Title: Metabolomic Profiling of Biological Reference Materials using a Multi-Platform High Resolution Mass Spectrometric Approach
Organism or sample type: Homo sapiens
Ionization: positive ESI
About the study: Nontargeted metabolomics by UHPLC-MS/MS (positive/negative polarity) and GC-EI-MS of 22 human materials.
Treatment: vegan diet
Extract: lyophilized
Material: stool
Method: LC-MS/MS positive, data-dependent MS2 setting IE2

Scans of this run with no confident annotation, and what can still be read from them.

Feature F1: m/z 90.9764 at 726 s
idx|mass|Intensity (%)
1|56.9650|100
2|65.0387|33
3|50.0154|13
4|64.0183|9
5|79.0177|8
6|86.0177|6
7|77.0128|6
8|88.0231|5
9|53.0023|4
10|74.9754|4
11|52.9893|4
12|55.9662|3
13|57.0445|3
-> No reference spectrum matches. No formula scored well.

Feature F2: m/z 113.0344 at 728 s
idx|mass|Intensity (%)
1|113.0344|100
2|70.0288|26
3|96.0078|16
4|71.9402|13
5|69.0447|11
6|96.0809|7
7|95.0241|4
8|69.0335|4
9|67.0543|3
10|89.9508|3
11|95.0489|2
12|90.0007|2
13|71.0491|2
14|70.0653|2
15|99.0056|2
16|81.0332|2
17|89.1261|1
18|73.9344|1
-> [M+H]+ of C4H4N2O2; best candidate, uncertain: Uracil, O=c1cc[nH]c(=O)[nH]1. Confidence 0.63.
Peak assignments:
69.0447 C3H5N2+ (loss of CO2)
70.0288 C3H4NO+ (loss of HNCO)
95.0241 C4H3N2O+ (loss of H2O)
96.0078 C4H2NO2+ (loss of NH3)
113.0344 C4H5N2O2+ (precursor)
Ranked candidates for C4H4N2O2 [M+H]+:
Uracil, O=c1cc[nH]c(=O)[nH]1, p=63%
other, p=37%

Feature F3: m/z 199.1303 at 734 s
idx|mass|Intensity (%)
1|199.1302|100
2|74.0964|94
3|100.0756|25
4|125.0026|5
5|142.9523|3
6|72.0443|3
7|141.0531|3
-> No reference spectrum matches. No formula scored well. Low-mass fragments fit 74.0964 C4H12N+.

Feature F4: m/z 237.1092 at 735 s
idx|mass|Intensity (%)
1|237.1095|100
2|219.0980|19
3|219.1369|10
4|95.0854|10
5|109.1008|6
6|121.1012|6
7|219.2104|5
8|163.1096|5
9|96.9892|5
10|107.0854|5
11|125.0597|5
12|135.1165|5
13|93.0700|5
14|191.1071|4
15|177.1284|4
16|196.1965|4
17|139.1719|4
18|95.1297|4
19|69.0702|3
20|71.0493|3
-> Tentative composition C11H18NaO4+. Confidence 0.70.
Peak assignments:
69.0702 C5H9+
71.0493 C4H7O+
93.0700 C7H9+
95.0854 C7H11+
96.9892 C2H2NaO3+
107.0854 C8H11+
109.1008 C8H13+
121.1012 C9H13+
125.0597 C7H9O2+
135.1165 C10H15+
163.1096 C9H16NaO+ (loss of C2H2O3)
219.0980 C11H16NaO3+ (loss of H2O)
237.1095 C11H18NaO4+ (precursor)

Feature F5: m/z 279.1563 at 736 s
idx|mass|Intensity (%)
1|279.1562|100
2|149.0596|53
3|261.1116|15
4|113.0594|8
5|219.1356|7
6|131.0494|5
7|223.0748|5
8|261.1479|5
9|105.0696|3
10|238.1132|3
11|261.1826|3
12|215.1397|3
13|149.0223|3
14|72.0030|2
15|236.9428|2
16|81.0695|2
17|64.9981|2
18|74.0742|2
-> Tentative composition C14H24NaO4+. Another ion of the same compound would help confirm this. Confidence 0.55.
Peak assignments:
105.0696 C8H9+
113.0594 C6H9O2+
131.0494 C9H7O+
149.0596 C9H9O2+
215.1397 C13H20NaO+ (loss of CH2O2 + H2O)
219.1356 C12H20NaO2+ (loss of C2H4O2)
279.1562 C14H24NaO4+ (precursor)

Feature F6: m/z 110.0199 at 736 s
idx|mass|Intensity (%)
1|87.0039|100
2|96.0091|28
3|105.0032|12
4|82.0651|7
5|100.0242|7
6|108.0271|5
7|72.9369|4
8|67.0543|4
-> Reads as magnesium adduct ion (MgC2H4N3O+). Confidence 0.92.

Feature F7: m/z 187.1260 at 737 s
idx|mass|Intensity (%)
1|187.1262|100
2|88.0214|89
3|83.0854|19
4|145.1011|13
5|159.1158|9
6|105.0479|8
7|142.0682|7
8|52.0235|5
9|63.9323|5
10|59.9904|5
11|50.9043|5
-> [M+H]+ of C9H18N2S, probably 3-cyclohexyl-1,1-dimethylthiourea, CN(C)C(=S)NC1CCCCC1. Confidence 0.73.
Peak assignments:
59.9904 CH2NS+
83.0854 C6H11+
88.0214 C3H6NS+ (loss of C6H13N)
105.0479 C3H9N2S+ (loss of C6H10)
142.0682 C7H12NS+ (loss of C2H7N)
187.1262 C9H19N2S+ (precursor)
Ranked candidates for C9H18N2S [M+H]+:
3-cyclohexyl-1,1-dimethylthiourea, CN(C)C(=S)NC1CCCCC1, p=73%
other, p=27%

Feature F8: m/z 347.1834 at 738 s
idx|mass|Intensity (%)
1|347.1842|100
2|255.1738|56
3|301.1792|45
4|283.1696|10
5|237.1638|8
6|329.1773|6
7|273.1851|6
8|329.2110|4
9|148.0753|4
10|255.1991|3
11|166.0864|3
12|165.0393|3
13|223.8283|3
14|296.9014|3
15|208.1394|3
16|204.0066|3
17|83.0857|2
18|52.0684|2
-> Tentative composition C20H27O5+. Confidence 0.70.
Peak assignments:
237.1638 C18H21+
255.1738 C18H23O+ (loss of C2H4O4)
273.1851 C18H25O2+ (loss of C2H2O3)
283.1696 C19H23O2+ (loss of CH2O2 + H2O)
301.1792 C19H25O3+ (loss of CH2O2)
347.1842 C20H27O5+ (precursor)

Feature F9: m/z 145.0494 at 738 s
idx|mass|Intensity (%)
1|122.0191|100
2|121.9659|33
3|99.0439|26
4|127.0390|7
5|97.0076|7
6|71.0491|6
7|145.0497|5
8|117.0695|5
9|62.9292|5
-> Composition C6H9O4+; not identified further. Much of the strong signal is not assigned to this ion.

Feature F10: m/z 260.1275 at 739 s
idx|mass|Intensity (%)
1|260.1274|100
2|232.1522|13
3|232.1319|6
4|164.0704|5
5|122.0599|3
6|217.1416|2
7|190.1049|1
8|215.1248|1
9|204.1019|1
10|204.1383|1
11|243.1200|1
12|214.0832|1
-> Composition C15H18NO3+; not identified further. Another ion of the same compound would help confirm this.

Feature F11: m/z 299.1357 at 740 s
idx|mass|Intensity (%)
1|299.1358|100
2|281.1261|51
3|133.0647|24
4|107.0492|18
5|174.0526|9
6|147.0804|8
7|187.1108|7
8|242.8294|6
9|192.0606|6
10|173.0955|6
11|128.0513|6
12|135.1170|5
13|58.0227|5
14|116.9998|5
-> Tentative composition C15H20N2NaO3+. This scan alone may not settle the call. Confidence 0.72.
Peak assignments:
107.0492 C7H7O+
133.0647 C9H9O+
135.1170 C10H15+
147.0804 C10H11O+
173.0955 C12H13O+
174.0526 C8H9NNaO2+
187.1108 C13H15O+
281.1261 C15H18N2NaO2+ (loss of H2O)
299.1358 C15H20N2NaO3+ (precursor)

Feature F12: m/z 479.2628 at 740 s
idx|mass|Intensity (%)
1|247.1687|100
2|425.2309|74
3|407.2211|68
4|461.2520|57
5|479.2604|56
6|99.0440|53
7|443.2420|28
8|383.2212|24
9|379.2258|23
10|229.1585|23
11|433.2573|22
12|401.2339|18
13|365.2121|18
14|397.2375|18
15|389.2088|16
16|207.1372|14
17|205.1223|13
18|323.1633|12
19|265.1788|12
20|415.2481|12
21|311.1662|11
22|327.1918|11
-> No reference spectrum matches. No formula scored well. Losses from the precursor: H2O to 461.2520, 2 H2O to 443.2420, CH2O2 to 433.2573, 3 H2O to 425.2309. Low-mass fragments fit 99.0440 C5H7O2+.

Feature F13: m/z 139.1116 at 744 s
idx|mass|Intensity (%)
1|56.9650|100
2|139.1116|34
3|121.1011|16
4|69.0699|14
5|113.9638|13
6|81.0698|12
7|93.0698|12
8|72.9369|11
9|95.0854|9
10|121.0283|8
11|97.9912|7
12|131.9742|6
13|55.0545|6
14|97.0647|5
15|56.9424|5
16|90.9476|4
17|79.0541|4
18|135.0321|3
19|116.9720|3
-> Composition C9H15O+; not identified further. Much of the strong signal is not assigned to this ion.

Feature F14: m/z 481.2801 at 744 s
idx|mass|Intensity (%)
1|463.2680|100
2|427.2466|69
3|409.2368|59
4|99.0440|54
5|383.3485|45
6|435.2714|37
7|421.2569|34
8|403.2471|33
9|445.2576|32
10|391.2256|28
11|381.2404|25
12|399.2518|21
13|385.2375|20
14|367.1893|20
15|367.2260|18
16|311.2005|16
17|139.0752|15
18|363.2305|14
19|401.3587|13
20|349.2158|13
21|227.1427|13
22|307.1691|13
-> Likely formula C26H40O8 ([M+H]+, ion C26H41O8+). Confidence 0.81.
Peak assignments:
99.0440 C5H7O2+
139.0752 C8H11O2+
227.1427 C16H19O+
349.2158 C24H29O2+
363.2305 C25H31O2+
367.1893 C23H27O4+
367.2260 C24H31O3+
385.2375 C24H33O4+ (loss of C2H8O4)
391.2256 C26H31O3+ (loss of H10O5)
399.2518 C25H35O4+ (loss of CH6O4)
403.2471 C24H35O5+ (loss of C2H6O3)
409.2368 C26H33O4+ (loss of H8O4)
421.2569 C24H37O6+ (loss of C2H4O2)
427.2466 C26H35O5+ (loss of 3 H2O)
445.2576 C26H37O6+ (loss of 2 H2O)
463.2680 C26H39O7+ (loss of H2O)

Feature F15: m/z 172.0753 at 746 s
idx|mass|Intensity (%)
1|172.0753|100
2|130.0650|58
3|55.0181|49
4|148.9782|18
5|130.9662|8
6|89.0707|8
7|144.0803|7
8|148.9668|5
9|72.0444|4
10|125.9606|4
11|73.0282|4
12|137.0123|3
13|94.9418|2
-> [M+H-H2O]+ of C11H11NO2; best candidate, uncertain: Indole-3-propionic acid, O=C(O)CCc1c[nH]c2ccccc12. Confidence 0.54.
Peak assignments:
55.0181 C3H3O+
72.0444 C3H6NO+
130.0650 C9H8N+ (loss of C2H2O)
144.0803 C10H10N+ (loss of CO)
172.0753 C11H10NO+ (precursor)
Ranked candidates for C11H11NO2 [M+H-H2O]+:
Indole-3-propionic acid, O=C(O)CCc1c[nH]c2ccccc12, p=54%
other, p=46%
